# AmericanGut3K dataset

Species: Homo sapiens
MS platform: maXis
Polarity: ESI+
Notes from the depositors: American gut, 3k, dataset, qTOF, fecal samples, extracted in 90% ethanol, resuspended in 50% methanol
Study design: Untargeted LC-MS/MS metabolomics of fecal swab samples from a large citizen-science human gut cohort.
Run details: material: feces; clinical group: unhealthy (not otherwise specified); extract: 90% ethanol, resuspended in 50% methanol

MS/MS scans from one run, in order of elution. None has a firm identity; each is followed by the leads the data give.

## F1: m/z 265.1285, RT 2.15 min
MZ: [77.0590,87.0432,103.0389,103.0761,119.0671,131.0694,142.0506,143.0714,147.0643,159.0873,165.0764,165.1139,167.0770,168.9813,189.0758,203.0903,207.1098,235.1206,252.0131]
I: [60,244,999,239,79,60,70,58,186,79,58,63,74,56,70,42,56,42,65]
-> Precursor loses C6H10O5 to 103.0761. Fragments with one fitting formula: 103.0389 C4H7O3+.

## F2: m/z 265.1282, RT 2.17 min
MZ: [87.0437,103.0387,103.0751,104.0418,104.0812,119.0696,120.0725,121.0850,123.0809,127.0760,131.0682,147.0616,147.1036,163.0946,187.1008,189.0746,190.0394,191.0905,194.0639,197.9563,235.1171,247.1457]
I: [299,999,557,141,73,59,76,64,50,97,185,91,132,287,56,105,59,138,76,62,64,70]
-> Best ion formula, uncertain: C11H21O7+. Possibly formed in the source. (p = 0.57).
Assigned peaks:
- 235.1171 C10H19O6+ loss of CH2O
- 191.0905 C8H15O5+ loss of C3H6O2
- 189.0746 C8H13O5+ loss of C3H8O2
- 127.0760 C7H11O2+
- 123.0809 C8H11O+
- 121.0850 C5H13O3+
- 119.0696 C5H11O3+
- 103.0751 C5H11O2+
- 103.0387 C4H7O3+
- 87.0437 C4H7O2+

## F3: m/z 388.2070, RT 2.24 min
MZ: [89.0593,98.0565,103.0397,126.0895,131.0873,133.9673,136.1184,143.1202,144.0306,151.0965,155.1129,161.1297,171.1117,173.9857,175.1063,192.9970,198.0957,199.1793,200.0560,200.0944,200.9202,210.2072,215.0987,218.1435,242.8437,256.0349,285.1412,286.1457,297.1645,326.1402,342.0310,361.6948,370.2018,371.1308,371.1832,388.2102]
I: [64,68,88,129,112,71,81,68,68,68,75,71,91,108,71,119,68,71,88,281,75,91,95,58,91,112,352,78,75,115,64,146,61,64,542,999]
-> Fragments with one fitting formula: 151.0965 C6H15O4+, 89.0593 C4H9O2+.

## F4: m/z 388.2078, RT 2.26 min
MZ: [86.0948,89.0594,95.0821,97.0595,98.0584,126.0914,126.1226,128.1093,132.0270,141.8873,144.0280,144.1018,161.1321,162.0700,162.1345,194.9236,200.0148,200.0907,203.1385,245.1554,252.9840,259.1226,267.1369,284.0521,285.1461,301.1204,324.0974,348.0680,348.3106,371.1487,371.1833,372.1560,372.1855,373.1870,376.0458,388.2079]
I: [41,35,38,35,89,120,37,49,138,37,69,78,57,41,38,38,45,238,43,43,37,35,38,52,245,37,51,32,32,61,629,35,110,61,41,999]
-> Fragments with one fitting formula: 161.1321 C12H17+, 144.1018 C7H14NO2+, 126.0914 C7H12NO+, 89.0594 C4H9O2+.

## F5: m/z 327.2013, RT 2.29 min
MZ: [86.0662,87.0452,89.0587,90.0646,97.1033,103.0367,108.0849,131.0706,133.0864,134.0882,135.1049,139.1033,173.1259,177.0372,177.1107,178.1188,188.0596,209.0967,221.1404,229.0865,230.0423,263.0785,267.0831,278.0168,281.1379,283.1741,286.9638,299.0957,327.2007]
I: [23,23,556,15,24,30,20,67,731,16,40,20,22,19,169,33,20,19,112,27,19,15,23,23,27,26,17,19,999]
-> Best structure, with high confidence: heptaethylene glycol, OCCOCCOCCOCCOCCOCCOCCO (C14H30O8, [M+H]+). Likely class: Organooxygen compounds. A better scan would help confirm this. (p = 0.92).
Possible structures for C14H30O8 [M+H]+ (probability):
- heptaethylene glycol, OCCOCCOCCOCCOCCOCCOCCO, p=0.92
- not listed, p=0.08
Assigned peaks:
- 327.2007 precursor
- 133.0864 C6H13O3+ from *CCOCCOCCO
- 131.0706 C6H11O3+
- 89.0587 C4H9O2+ from *CCOCCO

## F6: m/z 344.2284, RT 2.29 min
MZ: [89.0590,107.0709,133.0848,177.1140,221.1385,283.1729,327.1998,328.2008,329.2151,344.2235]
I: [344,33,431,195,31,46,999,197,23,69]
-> [M+NH4]+ of C14H30O8, probably heptaethylene glycol, OCCOCCOCCOCCOCCOCCOCCO. A better scan would help confirm this. (p = 0.89).
Possible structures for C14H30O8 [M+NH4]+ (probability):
- heptaethylene glycol, OCCOCCOCCOCCOCCOCCOCCO, p=0.89
- not listed, p=0.11
Assigned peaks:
- 344.2235 precursor
- 327.1998 C14H31O8+ loss of NH3
- 177.1140 C11H15NO+•
- 133.0848 C6H13O3+ from *CCOCCOCCO
- 89.0590 C4H9O2+ from *CCOCCO

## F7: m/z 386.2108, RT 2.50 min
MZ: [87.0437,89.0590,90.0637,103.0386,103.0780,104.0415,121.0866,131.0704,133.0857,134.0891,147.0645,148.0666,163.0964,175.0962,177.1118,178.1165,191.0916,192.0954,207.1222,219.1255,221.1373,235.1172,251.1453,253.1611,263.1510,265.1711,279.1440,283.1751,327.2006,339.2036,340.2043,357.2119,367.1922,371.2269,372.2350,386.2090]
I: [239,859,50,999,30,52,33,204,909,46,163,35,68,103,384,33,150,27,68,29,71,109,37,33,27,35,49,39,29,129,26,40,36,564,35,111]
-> Reads as magnesium adduct ion (MgC13H34N2O9+). (p = 0.74)

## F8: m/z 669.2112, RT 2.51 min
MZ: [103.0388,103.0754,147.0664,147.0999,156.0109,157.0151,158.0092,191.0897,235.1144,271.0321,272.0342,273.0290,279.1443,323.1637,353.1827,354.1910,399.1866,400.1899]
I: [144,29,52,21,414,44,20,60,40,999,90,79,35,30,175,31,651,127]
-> Fragments with one fitting formula: 147.0664 C7H7N4+, 103.0388 C4H7O3+.

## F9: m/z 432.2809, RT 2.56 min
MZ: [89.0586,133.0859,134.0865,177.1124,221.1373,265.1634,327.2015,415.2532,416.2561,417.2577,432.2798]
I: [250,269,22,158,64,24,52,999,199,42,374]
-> [M+NH4]+ of C18H38O10, probably Nonaethylene glycol, OCCOCCOCCOCCOCCOCCOCCOCCOCCO. (p = 0.87).
Possible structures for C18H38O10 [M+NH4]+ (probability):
- Nonaethylene glycol, OCCOCCOCCOCCOCCOCCOCCOCCOCCO, p=0.87
- not listed, p=0.13
Assigned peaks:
- 432.2798 precursor
- 415.2532 C18H39O10+ loss of NH3
- 327.2015 C14H31O8+ from *OCCOCCOCCOCCOCCOCCOCCO
- 221.1373 C10H21O5+ from *CCOCCOCCOCCOCCO
- 177.1124 C8H17O4+ from *CCOCCOCCOCCO
- 133.0859 C6H13O3+ from *CCOCCOCCO
- 89.0586 C4H9O2+ from *CCOCCO

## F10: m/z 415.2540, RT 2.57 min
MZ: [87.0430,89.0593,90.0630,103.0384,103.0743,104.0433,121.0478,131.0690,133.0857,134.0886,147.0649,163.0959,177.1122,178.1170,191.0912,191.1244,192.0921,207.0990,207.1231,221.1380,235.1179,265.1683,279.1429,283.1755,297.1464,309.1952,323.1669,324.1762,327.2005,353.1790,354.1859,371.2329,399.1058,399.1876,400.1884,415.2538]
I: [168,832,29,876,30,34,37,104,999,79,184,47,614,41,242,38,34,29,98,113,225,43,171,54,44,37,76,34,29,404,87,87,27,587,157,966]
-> [M+H]+ of C18H38O10, probably Nonaethylene glycol, OCCOCCOCCOCCOCCOCCOCCOCCOCCO. (p = 0.73).
Possible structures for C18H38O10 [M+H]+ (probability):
- Nonaethylene glycol, OCCOCCOCCOCCOCCOCCOCCOCCOCCO, p=0.73
- not listed, p=0.27
Assigned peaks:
- 415.2538 precursor
- 353.1790 C15H29O9+ loss of C3H10O
- 283.1755 C12H27O7+ from *OCCOCCOCCOCCOCCOCCO
- 221.1380 C10H21O5+ from *CCOCCOCCOCCOCCO
- 207.1231 C9H19O5+ from *COCCOCCOCCOCCO
- 191.0912 C8H15O5+
- 177.1122 C8H17O4+ from *CCOCCOCCOCCO
- 163.0959 C7H15O4+ from *COCCOCCOCCO
- 147.0649 C6H11O4+
- 133.0857 C6H13O3+ from *CCOCCOCCO
- 131.0690 C6H11O3+
- 103.0384 C4H7O3+
- 89.0593 C4H9O2+ from *CCOCCO
- 87.0430 C4H7O2+

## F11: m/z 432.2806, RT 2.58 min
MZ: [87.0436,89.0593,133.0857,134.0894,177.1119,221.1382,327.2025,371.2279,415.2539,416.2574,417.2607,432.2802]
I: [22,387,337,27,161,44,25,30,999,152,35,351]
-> [M+NH4]+ of C18H38O10, probably Nonaethylene glycol, OCCOCCOCCOCCOCCOCCOCCOCCOCCO. Likely class: Organooxygen compounds. (p = 0.87).
Possible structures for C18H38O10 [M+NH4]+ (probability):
- Nonaethylene glycol, OCCOCCOCCOCCOCCOCCOCCOCCOCCO, p=0.87
- not listed, p=0.13
Assigned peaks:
- 432.2802 precursor
- 415.2539 C18H39O10+ loss of NH3
- 221.1382 C10H21O5+ from *CCOCCOCCOCCOCCO
- 177.1119 C8H17O4+ from *CCOCCOCCOCCO
- 133.0857 C6H13O3+ from *CCOCCOCCO
- 89.0593 C4H9O2+ from *CCOCCO

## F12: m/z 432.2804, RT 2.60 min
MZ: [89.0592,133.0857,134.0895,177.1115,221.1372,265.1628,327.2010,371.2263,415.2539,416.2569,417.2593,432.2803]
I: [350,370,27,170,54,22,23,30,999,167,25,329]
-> [M+NH4]+ of C18H38O10, probably Nonaethylene glycol, OCCOCCOCCOCCOCCOCCOCCOCCOCCO. Likely class: Organooxygen compounds. (p = 0.87).
Possible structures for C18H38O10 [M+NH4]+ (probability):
- Nonaethylene glycol, OCCOCCOCCOCCOCCOCCOCCOCCOCCO, p=0.87
- not listed, p=0.13
Assigned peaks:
- 432.2803 precursor
- 415.2539 C18H39O10+ loss of NH3
- 221.1372 C10H21O5+ from *CCOCCOCCOCCOCCO
- 177.1115 C8H17O4+ from *CCOCCOCCOCCO
- 133.0857 C6H13O3+ from *CCOCCOCCO
- 89.0592 C4H9O2+ from *CCOCCO

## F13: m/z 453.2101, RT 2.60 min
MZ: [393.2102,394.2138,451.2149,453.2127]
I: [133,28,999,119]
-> The ion is C18H38KO10+. Another ion of the same compound would help confirm this. Much of the strong signal is not assigned to this ion.

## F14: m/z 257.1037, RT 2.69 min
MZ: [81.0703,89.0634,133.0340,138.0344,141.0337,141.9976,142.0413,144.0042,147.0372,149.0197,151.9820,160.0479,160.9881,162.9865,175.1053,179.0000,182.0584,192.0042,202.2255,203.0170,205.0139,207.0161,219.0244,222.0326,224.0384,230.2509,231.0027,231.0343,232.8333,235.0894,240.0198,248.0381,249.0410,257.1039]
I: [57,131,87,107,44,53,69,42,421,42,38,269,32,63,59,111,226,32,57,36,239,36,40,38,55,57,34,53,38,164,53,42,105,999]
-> Precursor loses C6H8O6 to 81.0703. Fragments with one fitting formula: 81.0703 C6H9+.

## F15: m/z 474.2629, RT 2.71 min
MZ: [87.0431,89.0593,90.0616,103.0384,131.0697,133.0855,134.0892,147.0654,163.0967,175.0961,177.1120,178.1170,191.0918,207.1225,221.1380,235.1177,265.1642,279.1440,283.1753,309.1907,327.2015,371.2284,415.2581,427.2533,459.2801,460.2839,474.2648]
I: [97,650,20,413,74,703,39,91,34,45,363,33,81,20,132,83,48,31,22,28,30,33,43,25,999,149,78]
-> Fragments with one fitting formula: 133.0855 C6H13O3+, 131.0697 C6H11O3+, 103.0384 C4H7O3+, 89.0593 C4H9O2+. Possible markers: 133.0855 (polyethylene glycol unit), 89.0593 (polyethylene glycol unit).

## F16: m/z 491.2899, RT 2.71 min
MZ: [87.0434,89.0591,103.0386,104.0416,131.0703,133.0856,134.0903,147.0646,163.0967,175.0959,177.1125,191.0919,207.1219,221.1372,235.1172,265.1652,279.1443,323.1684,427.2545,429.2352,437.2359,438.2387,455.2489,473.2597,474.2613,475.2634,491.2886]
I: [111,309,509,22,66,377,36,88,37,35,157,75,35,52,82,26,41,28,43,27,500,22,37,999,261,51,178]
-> Fragments with one fitting formula: 133.0856 C6H13O3+, 131.0703 C6H11O3+, 103.0386 C4H7O3+, 89.0591 C4H9O2+, 87.0434 C4H7O2+. Possible markers: 133.0856 (polyethylene glycol unit), 89.0591 (polyethylene glycol unit).
